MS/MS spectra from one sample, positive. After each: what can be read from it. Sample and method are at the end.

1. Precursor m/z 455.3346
Major (above 25% of base peak) | 115.0367 [C3H8NaO3+] 455.3352 [C24H48NaO6+ precursor]
Minor (below 5%) | 76.0376 155.0107 389.0715 408.3806
Annotation?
Tentative composition C24H48NaO6+. RT = 443 s

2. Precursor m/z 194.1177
Major (above 25% of base peak) | 135.0442 [C8H7O2+ (loss of C3H9N)] 194.1178 [C11H16NO2+ precursor]
Moderate (5-25%) | 58.0657 [C3H8N+]
Minor (below 5%) | 107.0493 111.9686 112.9669 133.1013 188.9250
Identity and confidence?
Tentatively (4-carboxyphenyl)methyl-trimethylazanium, C[N+](C)(C)Cc1ccc(C(=O)O)cc1 (C11H16NO2, [M]+). RT = 459 s.
Possible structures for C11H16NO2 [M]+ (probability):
(4-carboxyphenyl)methyl-trimethylazanium, C[N+](C)(C)Cc1ccc(C(=O)O)cc1: 0.58
(3-carboxyphenyl)methyl-trimethylazanium, C[N+](C)(C)Cc1cccc(C(=O)O)c1: 0.06
other: 0.36

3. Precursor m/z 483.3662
Major (above 25% of base peak) | 115.0368 [C3H8NaO3+] 483.3666 [C26H52NaO6+ precursor]
Moderate (5-25%) | 104.1071
Minor (below 5%) | 58.9443 64.9851 89.0599 95.8671 252.8564 267.8254 391.3224
Which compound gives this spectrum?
Likely formula C26H52O6 ([M+Na]+, ion C26H52NaO6+). A better scan would help confirm this. RT = 454 s

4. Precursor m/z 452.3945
Major (above 25% of base peak) | 89.0599 133.0862 239.1495 [C10H23O6+]
Moderate (5-25%) | 62.9823 151.0968 [C6H15O4+] 156.9636 177.1114 330.2567 421.2100
Minor (below 5%) | 65.9600 115.0373 115.0617 179.7850 223.7603 358.0335 429.2169
Annotation?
Tentatively CCCCCCCCCCCCCCOCCOCCOCCOCCOCCO or a related isomer (C24H50O6, [M+NH4]+). A better scan would help confirm this. RT = 460 s.
Possible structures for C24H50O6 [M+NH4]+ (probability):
CCCCCCCCCCCCCCOCCOCCOCCOCCOCCO: 0.50
other: 0.50

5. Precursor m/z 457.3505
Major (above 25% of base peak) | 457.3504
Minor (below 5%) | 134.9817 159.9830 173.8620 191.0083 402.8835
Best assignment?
Tentative composition C24H50NaO6+. Another ion of the same compound would help confirm this. RT = 460 s

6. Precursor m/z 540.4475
Major (above 25% of base peak) | 89.0599 133.0861
Moderate (5-25%) | 177.1125 327.2029 [C14H31O8+]
Minor (below 5%) | 198.9760 221.1378 239.1479 385.0157
Identity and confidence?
Tentatively CCCCCCCCCCCCCCOCCOCCOCCOCCOCCOCCOCCO or a related isomer (C28H58O8, [M+NH4]+). RT = 457 s.
Possible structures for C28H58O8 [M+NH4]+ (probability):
CCCCCCCCCCCCCCOCCOCCOCCOCCOCCOCCOCCO: 0.61
other: 0.39

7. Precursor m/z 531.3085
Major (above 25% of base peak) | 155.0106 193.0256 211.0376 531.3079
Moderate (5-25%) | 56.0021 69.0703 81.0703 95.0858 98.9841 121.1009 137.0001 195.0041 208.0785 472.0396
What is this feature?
Small ions: 121.1009 C9H13+, 95.0858 C7H11+, 81.0703 C6H9+, 69.0703 C5H9+. RT = 442 s

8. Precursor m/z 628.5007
Major (above 25% of base peak) | 89.0599 [C4H9O2+] 133.0861 [C6H13O3+]
Moderate (5-25%) | 177.1123 [C8H17O4+] 415.2486
Minor (below 5%) | 70.9751 87.0443 [C4H7O2+] 152.0457 199.8672
Identity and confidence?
Tentatively CCCCCCCCCCCCCCOCCOCCOCCOCCOCCOCCOCCOCCOCCO or a related isomer (C32H66O10, [M+NH4]+). RT = 454 s.
Possible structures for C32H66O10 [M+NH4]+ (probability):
CCCCCCCCCCCCCCOCCOCCOCCOCCOCCOCCOCCOCCOCCO: 0.66
other: 0.34

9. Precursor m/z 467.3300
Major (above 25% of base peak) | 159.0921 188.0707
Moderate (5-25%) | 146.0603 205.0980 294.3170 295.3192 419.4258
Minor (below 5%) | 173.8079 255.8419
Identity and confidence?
Formula candidates: C26H47N2O3S+ (74% of fragment height). If right, neutral C26H46N2O3S, [M+H]+. Under C26H47N2O3S+: peaks explained: 294.3170 C20H40N+, 205.0980 C11H13N2O2+, 188.0707 C11H10NO2+, 159.0921 C10H11N2+, 146.0603 C9H8NO+. RT = 450 s

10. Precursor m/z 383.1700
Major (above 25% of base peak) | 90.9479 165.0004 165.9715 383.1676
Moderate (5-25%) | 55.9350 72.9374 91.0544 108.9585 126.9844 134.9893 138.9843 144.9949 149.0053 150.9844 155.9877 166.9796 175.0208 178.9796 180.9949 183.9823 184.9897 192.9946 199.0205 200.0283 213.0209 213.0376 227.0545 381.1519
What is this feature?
Reads as iron adduct ion (FeC13H33N3O6+). A better scan would help confirm this. RT = 456 s

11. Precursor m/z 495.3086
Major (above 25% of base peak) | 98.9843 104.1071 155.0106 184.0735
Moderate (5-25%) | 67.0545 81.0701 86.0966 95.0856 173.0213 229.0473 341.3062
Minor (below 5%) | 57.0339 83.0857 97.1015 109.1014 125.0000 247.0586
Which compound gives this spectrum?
Small ions: 104.1071 C5H14NO+, 95.0856 C7H11+, 86.0966 C5H12N+, 81.0701 C6H9+, 67.0545 C5H7+. Often a marker: 104.1071 (choline); isomers are possible. RT = 445 s

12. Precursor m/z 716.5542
Major (above 25% of base peak) | 89.0600 [C4H9O2+] 133.0865 [C6H13O3+]
Moderate (5-25%) | 59.0497 [C3H7O+] 66.8810 87.0442 [C4H7O2+] 115.0757 [C6H11O2+] 177.1123 [C8H17O4+] 288.8145 298.1950 304.2888 528.5773
Minor (below 5%) | 74.8856
What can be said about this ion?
Likely formula C36H74O12 ([M+NH4]+, ion C36H78NO12+). Class: Organooxygen compounds. RT = 453 s.
Possible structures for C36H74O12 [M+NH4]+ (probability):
CCCCCCCCCCCCCCOCCOCCOCCOCCOCCOCCOCCOCCOCCOCCOCCO: 0.46
other: 0.54

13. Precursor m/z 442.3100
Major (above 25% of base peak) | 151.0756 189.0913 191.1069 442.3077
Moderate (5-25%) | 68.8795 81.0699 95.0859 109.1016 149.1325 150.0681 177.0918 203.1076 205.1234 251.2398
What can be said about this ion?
Formula candidates: C23H44N3O3S+ (90% of fragment height). Small ions: 149.1325 C11H17+, 109.1016 C8H13+, 95.0859 C7H11+, 81.0699 C6H9+. RT = 449 s

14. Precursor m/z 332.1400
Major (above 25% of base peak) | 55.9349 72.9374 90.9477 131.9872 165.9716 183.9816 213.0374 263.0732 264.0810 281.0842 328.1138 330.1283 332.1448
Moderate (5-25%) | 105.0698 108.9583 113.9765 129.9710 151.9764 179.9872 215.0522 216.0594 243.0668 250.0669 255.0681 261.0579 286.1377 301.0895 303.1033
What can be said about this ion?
Reads as iron adduct ion (FeC16H29O2Na+). RT = 442 s

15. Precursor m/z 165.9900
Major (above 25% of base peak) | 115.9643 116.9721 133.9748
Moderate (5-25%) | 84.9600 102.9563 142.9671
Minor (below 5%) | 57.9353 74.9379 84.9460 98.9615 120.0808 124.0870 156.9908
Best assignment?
Reads as inorganic or metal-containing ion. RT = 448 s

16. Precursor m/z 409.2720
Major (above 25% of base peak) | 113.0000 [CH6O4P+] 169.0263 [C4H10O5P+]
Moderate (5-25%) | 57.0340 [C3H5O+] 69.0703 [C5H9+] 71.0858 [C5H11+] 83.0858 [C6H11+] 97.1013 [C7H13+] 123.0440 [C7H7O2+] 124.0475
Minor (below 5%) | 57.0704 [C4H9+] 64.0491 81.0700 85.1014 95.0857 111.1172 390.3093
Annotation?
Likely formula C20H41O6P ([M+H]+, ion C20H42O6P+). RT = 443 s.
Possible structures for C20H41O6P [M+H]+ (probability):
CCCCCCCCCCCCCCCC1OCC(COP(=O)(O)OC)O1 (in silico): 0.19
other: 0.81

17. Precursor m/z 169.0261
Major (above 25% of base peak) | 113.0000 [CH6O4P+ (loss of C3H4O)] 117.9597 169.0264 [C4H10O5P+ precursor]
Moderate (5-25%) | 57.0340 [C3H5O+] 118.9676 119.9575 135.9702
Minor (below 5%) | 118.9603 120.9652 137.9677
Identity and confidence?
Likely formula C4H9O5P ([M+H]+, ion C4H10O5P+). A better scan would help confirm this. RT = 447 s.
Possible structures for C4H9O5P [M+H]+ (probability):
methyl oxiran-2-ylmethyl hydrogen phosphate, COP(=O)(O)OCC1CO1: 0.12
COP1(=O)OCC(O)CO1: 0.03
other: 0.85

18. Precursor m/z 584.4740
Major (above 25% of base peak) | 89.0599 [C4H9O2+] 133.0861 [C6H13O3+]
Moderate (5-25%) | 177.1124 [C8H17O4+] 371.2280 [C16H35O9+]
Minor (below 5%) | 87.0442 [C4H7O2+] 120.8999 183.8561 294.1913 308.8112 535.1920 555.3740
Which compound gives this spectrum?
Tentatively CCCCCCCCCCCCCCOCCOCCOCCOCCOCCOCCOCCOCCO or a related isomer (C30H62O9, [M+NH4]+). RT = 457 s.
Possible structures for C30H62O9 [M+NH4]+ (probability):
CCCCCCCCCCCCCCOCCOCCOCCOCCOCCOCCOCCOCCO: 0.60
other: 0.40

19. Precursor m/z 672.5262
Major (above 25% of base peak) | 89.0599 [C4H9O2+] 133.0862 [C6H13O3+]
Moderate (5-25%) | 59.0497 [C3H7O+] 87.0442 [C4H7O2+] 177.1128 [C8H17O4+] 187.7817
Minor (below 5%) | 261.0797 398.1439
Which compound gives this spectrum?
Tentatively CCCCCCCCCCCCCCOCCOCCOCCOCCOCCOCCOCCOCCOCCOCCO or a related isomer (C34H70O11, [M+NH4]+). Class: Organooxygen compounds. RT = 454 s.
Possible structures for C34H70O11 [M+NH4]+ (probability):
CCCCCCCCCCCCCCOCCOCCOCCOCCOCCOCCOCCOCCOCCOCCO: 0.53
other: 0.47

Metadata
Sample origin: Mus musculus
MS platform: Q Exactive
Study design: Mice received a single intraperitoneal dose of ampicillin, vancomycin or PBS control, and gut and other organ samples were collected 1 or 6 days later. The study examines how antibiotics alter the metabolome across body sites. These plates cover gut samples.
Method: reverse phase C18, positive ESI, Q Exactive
Material: caecum
Extract: methanol-water (1:1)
Title: ABX 3D Mouse Plates 1-16
